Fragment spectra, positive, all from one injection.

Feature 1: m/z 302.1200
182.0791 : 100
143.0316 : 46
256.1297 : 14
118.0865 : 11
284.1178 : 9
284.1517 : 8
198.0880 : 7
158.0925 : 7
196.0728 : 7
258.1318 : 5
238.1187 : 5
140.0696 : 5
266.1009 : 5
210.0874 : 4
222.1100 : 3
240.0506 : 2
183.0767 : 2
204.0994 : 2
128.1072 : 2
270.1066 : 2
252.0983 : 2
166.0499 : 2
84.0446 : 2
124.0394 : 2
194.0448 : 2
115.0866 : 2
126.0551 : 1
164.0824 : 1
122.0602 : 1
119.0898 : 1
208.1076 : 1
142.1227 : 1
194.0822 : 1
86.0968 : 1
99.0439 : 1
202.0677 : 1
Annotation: Low-mass fragments fit 118.0865 C5H12NO2+. No formula scored well. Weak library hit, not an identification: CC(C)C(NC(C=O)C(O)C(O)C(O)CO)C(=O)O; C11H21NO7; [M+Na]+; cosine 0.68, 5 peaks. RT = 38 s

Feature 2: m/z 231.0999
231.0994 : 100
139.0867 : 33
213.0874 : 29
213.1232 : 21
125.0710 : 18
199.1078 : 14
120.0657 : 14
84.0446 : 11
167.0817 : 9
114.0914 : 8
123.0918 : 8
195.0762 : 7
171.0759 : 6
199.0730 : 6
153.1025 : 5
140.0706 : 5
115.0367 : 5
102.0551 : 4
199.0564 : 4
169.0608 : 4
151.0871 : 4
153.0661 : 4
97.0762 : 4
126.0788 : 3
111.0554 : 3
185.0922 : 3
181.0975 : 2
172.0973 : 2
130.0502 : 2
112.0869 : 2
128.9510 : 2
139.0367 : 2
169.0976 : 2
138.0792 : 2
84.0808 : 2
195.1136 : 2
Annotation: Ion C9H15N2O5+, likely [M+H]+ of C9H14N2O5; structure open. Confidence 0.73. RT = 39 s.
Peak assignments: m/z 84.0446 C4H6NO+; m/z 84.0808 C5H10N+; m/z 97.0762 C5H9N2+; m/z 102.0551 C4H8NO2+; m/z 111.0554 C5H7N2O+; m/z 114.0914 C6H12NO+; m/z 120.0657 C4H10NO3+; m/z 123.0918 C7H11N2+; m/z 125.0710 C6H9N2O+; m/z 130.0502 C5H8NO3+; m/z 139.0867 C7H11N2O+ loss of C2H4O4; m/z 140.0706 C7H10NO2+ loss of C2H5NO3; m/z 151.0871 C8H11N2O+ loss of CH4O4; m/z 153.0661 C7H9N2O2+ loss of C2H6O3; m/z 153.1025 C8H13N2O+ loss of CH2O4; m/z 167.0817 C8H11N2O2+ loss of CH2O2 + H2O; m/z 169.0608 C7H9N2O3+ loss of C2H6O2; m/z 169.0976 C8H13N2O2+ loss of CH2O3; m/z 171.0759 C7H11N2O3+ loss of C2H4O2; m/z 172.0973 C8H14NO3+ loss of CHNO2; m/z 185.0922 C8H13N2O3+ loss of CH2O2; m/z 195.0762 C9H11N2O3+ loss of 2 H2O; m/z 213.0874 C9H13N2O4+ loss of H2O; m/z 231.0994 C9H15N2O5+ precursor

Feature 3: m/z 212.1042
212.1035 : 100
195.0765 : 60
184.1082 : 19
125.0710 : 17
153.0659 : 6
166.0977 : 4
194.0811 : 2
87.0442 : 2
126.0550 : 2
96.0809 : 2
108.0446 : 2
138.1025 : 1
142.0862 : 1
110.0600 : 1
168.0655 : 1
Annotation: Ion C9H14N3O3+, likely [M+H]+ of C9H13N3O3; structure open. Class: Carboxylic acids and derivatives. Confidence 0.70. RT = 47 s.
Peak assignments: m/z 125.0710 C6H9N2O+ loss of C3H5NO2; m/z 153.0659 C7H9N2O2+ loss of C2H5NO; m/z 166.0977 C8H12N3O+ loss of CH2O2; m/z 184.1082 C8H14N3O2+ loss of CO; m/z 195.0765 C9H11N2O3+ loss of NH3; m/z 212.1035 C9H14N3O3+ precursor

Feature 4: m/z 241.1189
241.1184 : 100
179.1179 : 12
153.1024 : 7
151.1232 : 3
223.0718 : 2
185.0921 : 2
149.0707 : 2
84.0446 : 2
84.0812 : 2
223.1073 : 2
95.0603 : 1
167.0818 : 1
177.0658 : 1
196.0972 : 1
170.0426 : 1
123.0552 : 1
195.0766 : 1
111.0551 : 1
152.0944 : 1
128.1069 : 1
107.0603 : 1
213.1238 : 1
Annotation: Ion C11H17N2O4+, likely [M+H]+ of C11H16N2O4; structure open. Confidence 0.74. RT = 40 s.
Peak assignments: m/z 84.0446 C4H6NO+; m/z 84.0812 C5H10N+; m/z 95.0603 C5H7N2+; m/z 107.0603 C6H7N2+; m/z 111.0551 C5H7N2O+; m/z 123.0552 C6H7N2O+; m/z 128.1069 C7H14NO+; m/z 149.0707 C8H9N2O+ loss of C3H8O3; m/z 151.1232 C9H15N2+ loss of C2H2O4; m/z 153.1024 C8H13N2O+ loss of C3H4O3; m/z 167.0818 C8H11N2O2+ loss of C3H6O2; m/z 177.0658 C9H9N2O2+ loss of C2H8O2; m/z 179.1179 C10H15N2O+ loss of CH2O3; m/z 185.0921 C8H13N2O3+ loss of C3H4O; m/z 195.0766 C9H11N2O3+ loss of C2H6O; m/z 196.0972 C10H14NO3+ loss of CH3NO; m/z 213.1238 C10H17N2O3+ loss of CO; m/z 223.1073 C11H15N2O3+ loss of H2O; m/z 241.1184 C11H17N2O4+ precursor

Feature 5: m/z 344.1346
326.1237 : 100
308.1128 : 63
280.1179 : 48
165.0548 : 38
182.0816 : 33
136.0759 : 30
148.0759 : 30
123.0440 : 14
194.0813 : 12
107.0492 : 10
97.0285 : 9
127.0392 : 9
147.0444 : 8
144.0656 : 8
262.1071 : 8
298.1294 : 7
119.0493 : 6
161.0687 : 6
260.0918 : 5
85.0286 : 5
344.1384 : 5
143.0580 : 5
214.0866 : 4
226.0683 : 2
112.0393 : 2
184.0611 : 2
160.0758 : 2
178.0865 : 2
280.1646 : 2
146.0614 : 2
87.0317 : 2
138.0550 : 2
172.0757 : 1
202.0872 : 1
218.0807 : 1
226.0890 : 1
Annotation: [M+H]+ of C15H21NO8; probably N-Fructosyl tyrosine, O=C(O)C(Cc1ccc(O)cc1)NCC1(O)OC(CO)C(O)C1O or a near isomer. Class: Carboxylic acids and derivatives. Confidence 0.83. RT = 51 s.
Ranked candidates for C15H21NO8 [M+H]+: N-(1-deoxy-fructopyranos-1-yl)-tyrosine betaine, O=C(O)C(Cc1ccc(O)cc1)NCC1(O)OCC(O)C(O)C1O 18%; N-Fructosyl tyrosine, O=C(O)C(Cc1ccc(O)cc1)NCC1(O)OC(CO)C(O)C1O 17%; O=C(O)C(Cc1ccc(O)cc1)NCC(=O)C(O)C(O)C(O)CO 3%; something else 62%
Peak assignments: m/z 85.0286 C4H5O2+; m/z 97.0285 C5H5O2+; m/z 107.0492 C7H7O+; m/z 119.0493 C8H7O+; m/z 123.0440 C7H7O2+; m/z 127.0392 C6H7O3+; m/z 136.0759 C8H10NO+; m/z 144.0656 C6H10NO3+; m/z 147.0444 C9H7O2+; m/z 148.0759 C9H10NO+; m/z 165.0548 C9H9O3+; m/z 182.0816 C9H12NO3+; m/z 194.0813 C10H12NO3+; m/z 214.0866 C13H12NO2+; m/z 260.0918 C14H14NO4+ loss of CH8O4; m/z 262.1071 C14H16NO4+ loss of CH6O4; m/z 280.1179 C14H18NO5+ loss of CH2O2 + H2O; m/z 298.1294 C14H20NO6+ loss of CH2O2; m/z 308.1128 C15H18NO6+ loss of 2 H2O; m/z 326.1237 C15H20NO7+ loss of H2O; m/z 344.1384 C15H22NO8+ precursor

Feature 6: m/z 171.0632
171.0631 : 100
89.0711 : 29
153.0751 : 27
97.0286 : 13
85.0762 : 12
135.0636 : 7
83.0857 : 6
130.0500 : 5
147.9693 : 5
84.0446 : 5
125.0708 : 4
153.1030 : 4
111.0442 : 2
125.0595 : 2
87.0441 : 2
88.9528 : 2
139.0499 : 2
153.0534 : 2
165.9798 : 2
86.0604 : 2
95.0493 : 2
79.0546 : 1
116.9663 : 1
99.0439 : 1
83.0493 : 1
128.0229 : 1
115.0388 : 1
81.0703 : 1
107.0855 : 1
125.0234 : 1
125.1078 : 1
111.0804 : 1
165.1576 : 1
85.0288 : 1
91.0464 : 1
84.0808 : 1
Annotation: The ion is C6H12NaO4+. This ion alone may not settle the call. RT = 46 s

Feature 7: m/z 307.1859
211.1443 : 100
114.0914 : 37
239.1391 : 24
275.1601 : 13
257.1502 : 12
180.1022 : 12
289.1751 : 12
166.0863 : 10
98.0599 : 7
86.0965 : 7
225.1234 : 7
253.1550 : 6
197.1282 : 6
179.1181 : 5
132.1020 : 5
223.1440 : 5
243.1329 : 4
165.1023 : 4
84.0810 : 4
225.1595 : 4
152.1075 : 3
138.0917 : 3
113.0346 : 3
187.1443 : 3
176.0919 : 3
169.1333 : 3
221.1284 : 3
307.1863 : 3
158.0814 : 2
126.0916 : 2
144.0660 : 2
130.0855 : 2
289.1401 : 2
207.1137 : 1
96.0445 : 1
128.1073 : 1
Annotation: Ion C13H27N2O6+, likely [M+H]+ of C13H26N2O6; structure open. This scan alone may not settle the call. Confidence 0.82. RT = 45 s.
Ranked candidates for C13H26N2O6 [M+H]+: CC(=O)NCCCCCNCC(=O)C(O)C(O)C(O)CO (in silico) 14%; something else 86%
Peak assignments: m/z 84.0810 C5H10N+; m/z 86.0965 C5H12N+; m/z 98.0599 C5H8NO+; m/z 114.0914 C6H12NO+; m/z 132.1020 C6H14NO2+; m/z 165.1023 C9H13N2O+; m/z 166.0863 C9H12NO2+; m/z 179.1181 C10H15N2O+; m/z 180.1022 C10H14NO2+; m/z 197.1282 C10H17N2O2+; m/z 211.1443 C11H19N2O2+ loss of C2H8O4; m/z 223.1440 C12H19N2O2+ loss of CH8O4; m/z 225.1234 C11H17N2O3+ loss of C2H10O3; m/z 225.1595 C12H21N2O2+ loss of CH6O4; m/z 239.1391 C12H19N2O3+ loss of CH8O3; m/z 243.1329 C11H19N2O4+ loss of C2H8O2; m/z 253.1550 C13H21N2O3+ loss of 3 H2O; m/z 257.1502 C12H21N2O4+ loss of CH6O2; m/z 275.1601 C12H23N2O5+ loss of CH4O; m/z 289.1751 C13H25N2O5+ loss of H2O; m/z 307.1863 C13H27N2O6+ precursor

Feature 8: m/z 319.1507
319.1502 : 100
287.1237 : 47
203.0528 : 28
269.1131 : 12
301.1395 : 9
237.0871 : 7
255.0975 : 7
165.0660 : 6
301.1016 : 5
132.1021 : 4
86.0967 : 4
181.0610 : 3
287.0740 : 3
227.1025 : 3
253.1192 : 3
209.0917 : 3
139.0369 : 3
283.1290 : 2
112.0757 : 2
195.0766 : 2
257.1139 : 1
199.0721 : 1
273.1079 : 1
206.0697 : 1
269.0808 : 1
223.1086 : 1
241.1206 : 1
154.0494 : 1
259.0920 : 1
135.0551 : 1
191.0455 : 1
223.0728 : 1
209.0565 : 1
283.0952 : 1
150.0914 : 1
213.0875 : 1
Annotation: Best ion formula, uncertain: C13H23N2O7+. This scan alone may not settle the call. Confidence 0.89. RT = 43 s.
Peak assignments: m/z 86.0967 C5H12N+; m/z 132.1021 C6H14NO2+; m/z 165.0660 C8H9N2O2+; m/z 209.0917 C10H13N2O3+; m/z 227.1025 C10H15N2O4+ loss of C3H8O3; m/z 237.0871 C11H13N2O4+ loss of C2H10O3; m/z 253.1192 C12H17N2O4+ loss of CH6O3; m/z 255.0975 C11H15N2O5+ loss of C2H8O2; m/z 269.1131 C12H17N2O5+ loss of CH6O2; m/z 287.1237 C12H19N2O6+ loss of CH4O; m/z 301.1395 C13H21N2O6+ loss of H2O; m/z 319.1502 C13H23N2O7+ precursor

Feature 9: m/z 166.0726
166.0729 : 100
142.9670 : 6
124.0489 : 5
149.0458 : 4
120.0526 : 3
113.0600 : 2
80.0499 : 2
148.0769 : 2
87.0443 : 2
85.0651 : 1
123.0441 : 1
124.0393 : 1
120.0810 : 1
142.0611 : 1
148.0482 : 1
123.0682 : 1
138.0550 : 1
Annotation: Best ion formula, uncertain: C6H8N5O+. This scan alone may not settle the call. RT = 46 s

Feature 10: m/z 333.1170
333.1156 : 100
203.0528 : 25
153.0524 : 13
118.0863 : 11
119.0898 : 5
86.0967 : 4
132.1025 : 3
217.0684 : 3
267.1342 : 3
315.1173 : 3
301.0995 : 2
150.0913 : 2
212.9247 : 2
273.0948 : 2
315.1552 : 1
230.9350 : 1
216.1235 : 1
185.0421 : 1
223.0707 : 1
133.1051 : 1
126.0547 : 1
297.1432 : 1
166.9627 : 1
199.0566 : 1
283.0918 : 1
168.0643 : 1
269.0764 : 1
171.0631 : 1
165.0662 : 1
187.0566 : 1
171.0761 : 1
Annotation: Mass differences fit C6H12O6 to 153.0524. Low-mass fragments fit 132.1025 C6H14NO2+, 118.0863 C5H12NO2+, 86.0967 C5H12N+. Commonly read as 86.0967 (leucine or isoleucine immonium), though other structures fit. No formula scored well. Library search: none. RT = 42 s

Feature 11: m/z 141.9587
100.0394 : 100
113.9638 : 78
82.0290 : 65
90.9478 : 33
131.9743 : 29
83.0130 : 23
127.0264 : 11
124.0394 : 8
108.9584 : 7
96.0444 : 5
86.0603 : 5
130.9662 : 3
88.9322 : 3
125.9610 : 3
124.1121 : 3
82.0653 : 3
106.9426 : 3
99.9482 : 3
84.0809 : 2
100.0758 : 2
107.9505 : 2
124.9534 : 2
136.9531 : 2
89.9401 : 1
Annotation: Probably not a sample metabolite as such: iron adduct ion, FeC3H4NO2+. Confidence 0.97. RT = 55 s

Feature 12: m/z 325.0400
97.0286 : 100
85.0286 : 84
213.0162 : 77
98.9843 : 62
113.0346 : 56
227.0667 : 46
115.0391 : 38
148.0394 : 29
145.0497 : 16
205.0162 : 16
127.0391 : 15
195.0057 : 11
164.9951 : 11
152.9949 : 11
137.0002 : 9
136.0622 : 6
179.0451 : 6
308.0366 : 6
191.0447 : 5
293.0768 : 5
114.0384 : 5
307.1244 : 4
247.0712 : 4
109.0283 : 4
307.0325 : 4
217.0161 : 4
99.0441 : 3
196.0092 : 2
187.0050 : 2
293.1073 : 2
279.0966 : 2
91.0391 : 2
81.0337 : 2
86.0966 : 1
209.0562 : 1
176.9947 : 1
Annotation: Low-mass fragments fit 115.0391 C5H7O3+, 113.0346 C4H5N2O2+, 85.0286 C4H5O2+. No formula scored well. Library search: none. RT = 40 s

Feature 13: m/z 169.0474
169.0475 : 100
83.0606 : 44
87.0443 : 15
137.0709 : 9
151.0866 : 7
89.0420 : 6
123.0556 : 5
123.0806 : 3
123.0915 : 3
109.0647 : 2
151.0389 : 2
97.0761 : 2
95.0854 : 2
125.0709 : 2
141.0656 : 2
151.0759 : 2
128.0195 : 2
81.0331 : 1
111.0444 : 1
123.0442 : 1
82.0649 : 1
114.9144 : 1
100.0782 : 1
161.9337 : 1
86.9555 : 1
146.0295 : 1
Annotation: Best ion formula, uncertain: C6H10NaO4+. RT = 50 s

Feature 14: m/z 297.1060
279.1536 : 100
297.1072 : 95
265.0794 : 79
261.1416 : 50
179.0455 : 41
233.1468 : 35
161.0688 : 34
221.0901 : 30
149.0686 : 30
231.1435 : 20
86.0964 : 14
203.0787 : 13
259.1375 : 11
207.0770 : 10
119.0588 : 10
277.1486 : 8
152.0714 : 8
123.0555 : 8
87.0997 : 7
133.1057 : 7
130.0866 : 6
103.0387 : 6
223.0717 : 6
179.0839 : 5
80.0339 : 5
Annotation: Mass differences fit CH4O to 265.0794. Low-mass fragments fit 152.0714 C8H10NO2+, 103.0387 C4H7O3+, 86.0964 C5H12N+. No formula scored well. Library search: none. RT = 50 s

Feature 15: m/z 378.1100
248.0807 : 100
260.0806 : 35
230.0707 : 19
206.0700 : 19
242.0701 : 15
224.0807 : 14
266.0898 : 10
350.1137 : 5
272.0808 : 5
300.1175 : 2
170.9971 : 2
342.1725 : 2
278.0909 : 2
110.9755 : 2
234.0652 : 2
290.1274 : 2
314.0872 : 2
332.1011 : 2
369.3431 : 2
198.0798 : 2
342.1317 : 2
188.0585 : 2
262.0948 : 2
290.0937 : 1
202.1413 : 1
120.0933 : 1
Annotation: Tentative formulas, best first: C20H16N3O5+ (score 0.21, explains 82%). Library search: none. RT = 52 s

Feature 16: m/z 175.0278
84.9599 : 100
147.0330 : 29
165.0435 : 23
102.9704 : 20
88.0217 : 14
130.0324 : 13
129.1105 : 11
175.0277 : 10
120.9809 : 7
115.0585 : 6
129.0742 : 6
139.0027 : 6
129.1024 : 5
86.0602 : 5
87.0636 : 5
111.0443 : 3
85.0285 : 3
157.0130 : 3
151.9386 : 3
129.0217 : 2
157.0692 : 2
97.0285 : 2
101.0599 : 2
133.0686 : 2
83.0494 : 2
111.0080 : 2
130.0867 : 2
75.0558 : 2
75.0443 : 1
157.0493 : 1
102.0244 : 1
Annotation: Probably not a sample metabolite as such: calcium adduct ion, CaC5H11O4+. Confidence 0.74. RT = 47 s

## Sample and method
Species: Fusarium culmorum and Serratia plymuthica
Mass spectrometer: Q-Exactive
Preparation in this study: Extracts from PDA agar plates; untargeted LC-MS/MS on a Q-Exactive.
Treatment: co-culture interaction zone
Medium: PDA agar
Project: Fusarium - Serratia Interaction
MassIVE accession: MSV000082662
